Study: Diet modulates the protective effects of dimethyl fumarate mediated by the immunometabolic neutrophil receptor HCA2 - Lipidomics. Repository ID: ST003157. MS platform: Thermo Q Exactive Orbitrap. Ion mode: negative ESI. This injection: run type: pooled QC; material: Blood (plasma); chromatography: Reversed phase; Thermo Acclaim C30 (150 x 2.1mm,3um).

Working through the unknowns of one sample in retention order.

{"title": 1, "precursor_mz": 846.5299, "charge_state": "1-", "rt_seconds": 502, "ce": 27.5, "ions": [[85.9257,10.4],[91.9730,28.6],[91.9787,22.8],[135.9769,11.4],[234.1504,13.5,"C14H20NO2-"],[281.2492,100.0,"C18H33O2-"],[283.2436,52.1,"C21H31-"],[306.2812,11.5,"C20H36NO-"],[327.2339,54.2],[466.9211,15.9],[791.3768,14.1],[830.5353,16.2]]}
ID: Likely the lipid PC 38:8 (C46H76NO8P, [M+HCOO]-). (p = 0.76)

{"title": 2, "precursor_mz": 740.5242, "charge_state": "1-", "rt_seconds": 505, "ce": 27.5, "ions": [[91.9750,10.5],[168.0444,10.6,"C4H11NO4P-"],[205.9476,6.8],[248.2356,7.0],[255.2333,40.0,"C16H31O2-"],[277.2176,100.0,"C18H29O2-"],[279.2323,8.9,"C18H31O2-"],[305.2493,12.5,"C20H33O2-"],[621.5415,9.7,"C39H74O3P-"],[688.5496,13.5]]}
ID: Likely formula C41H76NO8P ([M-H]-, ion C41H75NO8P-). Likely class: Glycerophospholipids. (p = 0.89).
Candidates for C41H76NO8P [M-H]-, with the chance of each: CCC=CCC=CCC=CCCCCCCCC(=O)OCC(COP(=O)(O)OCCN(C)C)OC(=O)CCCCCCCCCCCCCCC, p=19% | CCC=CCC=CCC=CCCCCCCCC(=O)OC(COC(=O)CCCCCCCCCCCCCCC)COP(=O)(O)OCCN(C)C, p=18% | something else, p=63%

{"title": 3, "precursor_mz": 796.5137, "charge_state": "1-", "rt_seconds": 511, "ce": 27.5, "ions": [[60.9229,3.4],[91.9724,8.2],[91.9783,7.9],[149.9636,3.9],[196.8373,3.5],[255.2335,46.1,"C16H31O2-"],[259.2427,10.0,"C19H31-"],[303.2331,100.0,"C20H31O2-"],[357.8404,4.1],[510.2825,7.1,"C23H45NO9P-"]]}
ID: Likely formula C43H76NO10P ([M-H]-, ion C43H75NO10P-). Likely class: Glycerophospholipids. (p = 0.74)

{"title": 4, "precursor_mz": 690.5088, "charge_state": "1-", "rt_seconds": 514, "ce": 27.5, "ions": [[91.9719,12.0],[91.9784,16.9],[168.0441,7.2,"C4H11NO4P-"],[227.2026,89.7,"C14H27O2-"],[255.2335,100.0,"C16H31O2-"],[414.1287,3.6],[528.5195,3.7]]}
ID: Likely formula C37H74NO8P ([M-H]-, ion C37H73NO8P-). Likely class: Glycerophospholipids. (p = 0.86).
Candidates for C37H74NO8P [M-H]-, with the chance of each: CCCCCCCCCCCCCCCC(=O)OCC(COP(=O)(O)OCCN(C)C)OC(=O)CCCCCCCCCCCCC, p=30% | CCCCCCCCCCCCCCCC(=O)OC(COC(=O)CCCCCCCCCCCCC)COP(=O)(O)OCCN(C)C, p=24% | CCCCCCCCCCCCCC(=O)OCC(COP(=O)(OCC)OCCN(C)C)OC(=O)CCCCCCCCCCCCC, p=4% | something else, p=42%

{"title": 5, "precursor_mz": 822.5297, "charge_state": "1-", "rt_seconds": 518, "ce": 27.5, "ions": [[91.9725,7.8],[91.9785,4.9],[259.2432,7.6,"C19H31-"],[281.2486,42.5,"C18H33O2-"],[303.2333,100.0,"C20H31O2-"],[395.7627,3.0],[429.9474,3.5],[441.9709,3.1],[741.3339,3.5],[809.7327,3.8]]}
ID: Likely the lipid PS 39:5 (C45H78NO10P, [M-H]-). (p = 0.85)

{"title": 6, "precursor_mz": 902.5938, "charge_state": "1-", "rt_seconds": 521, "ce": 27.5, "ions": [[76.9106,24.1],[91.9745,52.1],[124.1408,31.5],[300.0281,28.7,"C11H11NO7P-"],[303.2337,100.0,"C20H31O2-"],[305.2482,56.5,"C20H33O2-"],[331.2644,59.6,"C22H35O2-"]]}
ID: Likely formula C50H84NO8P ([M+HCOO]-, ion C51H85NO10P-). Likely class: Glycerophospholipids. (p = 0.89)

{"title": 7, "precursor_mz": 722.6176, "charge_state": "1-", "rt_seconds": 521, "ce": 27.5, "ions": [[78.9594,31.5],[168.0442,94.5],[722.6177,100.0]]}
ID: Candidate ion formulas, none certain: C39H85N3O6P- 0.23.

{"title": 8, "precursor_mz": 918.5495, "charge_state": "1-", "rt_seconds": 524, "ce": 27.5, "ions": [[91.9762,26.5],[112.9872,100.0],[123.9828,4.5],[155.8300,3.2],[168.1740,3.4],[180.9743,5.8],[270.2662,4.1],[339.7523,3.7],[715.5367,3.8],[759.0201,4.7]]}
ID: Tentative composition C48H82NNaO12P-. Another ion of the same compound would help confirm this. (p = 0.84)
